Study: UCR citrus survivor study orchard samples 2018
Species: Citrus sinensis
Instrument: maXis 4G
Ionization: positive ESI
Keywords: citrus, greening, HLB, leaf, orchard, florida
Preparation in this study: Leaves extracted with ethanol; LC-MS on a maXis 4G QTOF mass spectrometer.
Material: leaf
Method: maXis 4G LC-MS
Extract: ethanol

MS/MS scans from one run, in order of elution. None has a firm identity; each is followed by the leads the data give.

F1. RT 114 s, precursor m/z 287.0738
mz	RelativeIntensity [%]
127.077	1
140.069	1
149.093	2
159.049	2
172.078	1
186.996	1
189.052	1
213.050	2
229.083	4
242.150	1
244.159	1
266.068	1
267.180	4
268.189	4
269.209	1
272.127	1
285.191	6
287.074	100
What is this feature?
No confident formula. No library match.

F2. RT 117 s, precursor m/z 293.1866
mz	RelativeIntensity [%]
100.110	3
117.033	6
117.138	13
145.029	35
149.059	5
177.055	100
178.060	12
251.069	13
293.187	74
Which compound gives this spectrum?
Likely formula C16H24N2O3 ([M+H]+, ion C16H25N2O3+). Likely class: Cinnamic acids and derivatives. Estimated probability 0.89.
Possible structures for C16H24N2O3 [M+H]+ (probability): CNCCCCCNC(=O)C=Cc1ccc(O)c(OC)c1 (in silico) 0.12 | COc1cc(C=CC(=O)NCCCCCCN)ccc1O (in silico) 0.07 | other 0.81
Annotated peaks: 117.033 = C8H5O+ | 117.138 = C6H17N2+ | 145.029 = C9H5O2+ | 149.059 = C9H9O2+ | 177.055 = C10H9O3+ | 293.187 = precursor

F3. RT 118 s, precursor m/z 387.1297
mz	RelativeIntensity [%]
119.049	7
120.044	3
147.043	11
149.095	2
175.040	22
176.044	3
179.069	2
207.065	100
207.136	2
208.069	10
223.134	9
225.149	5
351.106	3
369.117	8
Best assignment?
Likely Sinapoylhexoside, COc1cc(C=CC(=O)OC2OC(CO)C(O)C(O)C2O)cc(OC)c1O or a close isomer (C17H22O10, [M+H]+). Likely class: Cinnamic acids and derivatives. Estimated probability 0.76.
Possible structures for C17H22O10 [M+H]+ (probability): COc1cc(C=CC(=O)OCC2OC(O)C(O)C(O)C2O)cc(OC)c1O 0.11 | Sinapoylhexoside, COc1cc(C=CC(=O)OC2OC(CO)C(O)C(O)C2O)cc(OC)c1O 0.10 | other 0.79
Annotated peaks: 119.049 = C8H7O+ | 147.043 = C9H7O2+ | 175.040 = C10H7O3+ | 207.065 = C11H11O4+ | 223.134 = C13H19O3+ | 225.149 = C13H21O3+ | 369.117 = C17H21O9+

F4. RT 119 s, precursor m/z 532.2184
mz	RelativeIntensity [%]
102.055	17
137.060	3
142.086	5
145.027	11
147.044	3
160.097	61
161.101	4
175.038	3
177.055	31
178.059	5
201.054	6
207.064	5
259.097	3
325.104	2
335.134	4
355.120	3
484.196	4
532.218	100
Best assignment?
Low-mass fragments fit 160.097 C7H14NO3+, 102.055 C4H8NO2+. No confident formula. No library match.

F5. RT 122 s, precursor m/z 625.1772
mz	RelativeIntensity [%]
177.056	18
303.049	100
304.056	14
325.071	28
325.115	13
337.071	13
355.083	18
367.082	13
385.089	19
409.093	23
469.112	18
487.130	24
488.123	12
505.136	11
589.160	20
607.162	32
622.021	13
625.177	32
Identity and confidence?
The ion is C28H33O16+. A better scan would help confirm this.

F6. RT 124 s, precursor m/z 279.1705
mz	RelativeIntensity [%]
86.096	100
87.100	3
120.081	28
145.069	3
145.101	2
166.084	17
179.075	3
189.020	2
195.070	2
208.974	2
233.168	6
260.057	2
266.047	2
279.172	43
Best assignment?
Likely formula C15H22N2O3 ([M+H]+, ion C15H23N2O3+). A better scan would help confirm this. Estimated probability 0.77.
Annotated peaks: 86.096 = C5H12N+ | 120.081 = C8H10N+ | 279.172 = precursor

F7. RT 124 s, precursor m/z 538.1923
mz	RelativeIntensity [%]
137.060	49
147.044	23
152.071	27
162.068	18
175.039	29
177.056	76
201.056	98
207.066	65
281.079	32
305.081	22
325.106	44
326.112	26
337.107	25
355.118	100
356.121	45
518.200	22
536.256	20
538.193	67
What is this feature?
Best ion formula, uncertain: C25H32NO12+.

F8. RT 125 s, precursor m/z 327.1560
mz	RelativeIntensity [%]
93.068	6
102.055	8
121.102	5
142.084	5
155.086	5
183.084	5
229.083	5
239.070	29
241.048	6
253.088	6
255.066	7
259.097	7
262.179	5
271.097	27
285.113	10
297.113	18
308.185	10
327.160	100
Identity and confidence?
Low-mass fragments fit 155.086 C12H11+, 102.055 C4H8NO2+. No confident formula. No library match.

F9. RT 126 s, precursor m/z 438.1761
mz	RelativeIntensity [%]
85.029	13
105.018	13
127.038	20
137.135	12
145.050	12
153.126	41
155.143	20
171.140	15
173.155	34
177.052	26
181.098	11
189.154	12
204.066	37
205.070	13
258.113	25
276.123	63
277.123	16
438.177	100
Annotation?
Best ion formula, uncertain: C21H28NO9+. Estimated probability 0.84.
Annotated peaks: 85.029 = C4H5O2+ | 105.018 = C3H5O4+ | 127.038 = C6H7O3+ | 145.050 = C6H9O4+ | 155.143 = C10H19O+ | 173.155 = C10H21O2+ | 204.066 = C11H10NO3+ | 258.113 = C15H16NO3+ | 276.123 = C15H18NO4+ | 277.123 = C19H17O2+ | 438.177 = precursor

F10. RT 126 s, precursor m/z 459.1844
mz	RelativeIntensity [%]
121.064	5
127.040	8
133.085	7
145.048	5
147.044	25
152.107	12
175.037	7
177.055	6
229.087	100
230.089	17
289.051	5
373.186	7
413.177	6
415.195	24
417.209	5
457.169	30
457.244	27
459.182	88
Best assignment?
Best ion formula, uncertain: C18H31N6O4S2+. Another ion of the same compound would help confirm this. Estimated probability 0.69.
Annotated peaks: 121.064 = C8H9O+ | 152.107 = C9H14NO+ | 415.195 = C17H31N6O2S2+ | 459.182 = precursor

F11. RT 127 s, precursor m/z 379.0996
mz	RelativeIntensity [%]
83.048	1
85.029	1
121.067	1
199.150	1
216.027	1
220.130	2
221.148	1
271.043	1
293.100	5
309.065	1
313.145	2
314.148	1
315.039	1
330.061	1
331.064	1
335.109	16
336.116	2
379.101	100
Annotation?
Likely formula C16H20O9 ([M+Na]+, ion C16H20NaO9+). Estimated probability 0.85.
Possible structures for C16H20O9 [M+Na]+ (probability): O=C(O)CC(=O)OCC1OC(OCc2ccccc2)C(O)C(O)C1O 0.33 | Cc1ccc(OC2OC(COC(=O)CC(=O)O)C(O)C(O)C2O)cc1 (in silico) 0.04 | other 0.63
Annotated peaks: 271.043 = C9H12NaO8+ | 293.100 = C13H18NaO6+ | 335.109 = C15H20NaO7+ | 379.101 = precursor

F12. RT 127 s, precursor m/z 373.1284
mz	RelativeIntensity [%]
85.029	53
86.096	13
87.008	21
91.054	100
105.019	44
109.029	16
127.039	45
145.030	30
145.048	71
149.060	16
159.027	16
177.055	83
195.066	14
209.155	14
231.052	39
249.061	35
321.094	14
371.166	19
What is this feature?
Low-mass fragments fit 127.039 C6H7O3+, 109.029 C6H5O2+, 105.019 C3H5O4+, 91.054 C7H7+, 87.008 C3H3O3+, 86.096 C5H12N+, 85.029 C4H5O2+. No confident formula. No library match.

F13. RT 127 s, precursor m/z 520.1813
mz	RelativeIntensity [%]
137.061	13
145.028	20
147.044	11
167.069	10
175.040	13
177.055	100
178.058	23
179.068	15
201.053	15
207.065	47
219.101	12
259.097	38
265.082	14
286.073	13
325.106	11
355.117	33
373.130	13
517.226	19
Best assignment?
The ion is C25H30NO11+. Likely class: Carboxylic acids and derivatives. A better scan would help confirm this. Estimated probability 0.95.
Annotated peaks: 145.028 = C9H5O2+ | 147.044 = C9H7O2+ | 177.055 = C10H9O3+ | 207.065 = C11H11O4+ | 219.101 = C13H15O3+ | 259.097 = C15H15O4+ | 325.106 = C19H17O5+ | 355.117 = C20H19O6+ | 373.130 = C20H21O7+

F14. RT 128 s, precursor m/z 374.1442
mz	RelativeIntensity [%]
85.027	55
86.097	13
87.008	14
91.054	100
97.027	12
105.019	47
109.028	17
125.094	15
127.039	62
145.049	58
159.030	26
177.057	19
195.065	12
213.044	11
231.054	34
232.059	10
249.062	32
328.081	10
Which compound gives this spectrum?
Tentatively O=C(O)CC(=O)OCC1OC(OCc2ccccc2)C(O)C(O)C1O or a related isomer (C16H20O9, [M+NH4]+). Estimated probability 0.50.
Possible structures for C16H20O9 [M+NH4]+ (probability): O=C(O)CC(=O)OCC1OC(OCc2ccccc2)C(O)C(O)C1O 0.50 | other 0.50
Annotated peaks: 85.027 = C4H5O2+ | 87.008 = C3H3O3+ | 91.054 = C7H7+ | 105.019 = C3H5O4+ | 109.028 = C6H5O2+ | 127.039 = C6H7O3+ | 145.049 = C6H9O4+ | 177.057 = C13H7N+• | 195.065 = C10H11O4+ | 249.062 = C9H13O8+

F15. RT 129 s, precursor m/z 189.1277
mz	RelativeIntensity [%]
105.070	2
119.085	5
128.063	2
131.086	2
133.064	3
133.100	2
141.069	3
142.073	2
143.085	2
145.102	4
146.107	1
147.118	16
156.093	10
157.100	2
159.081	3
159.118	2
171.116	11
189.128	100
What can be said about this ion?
Likely formula C13H16O ([M+H]+, ion C13H17O+). Estimated probability 0.86.
Annotated peaks: 105.070 = C8H9+ | 128.063 = C10H8+• | 131.086 = C10H11+ | 133.100 = C10H13+ | 143.085 = C11H11+ | 145.102 = C11H13+ | 147.118 = C11H15+ | 156.093 = C12H12+• | 159.081 = C11H11O+ | 159.118 = C12H15+ | 171.116 = C13H15+ | 189.128 = precursor
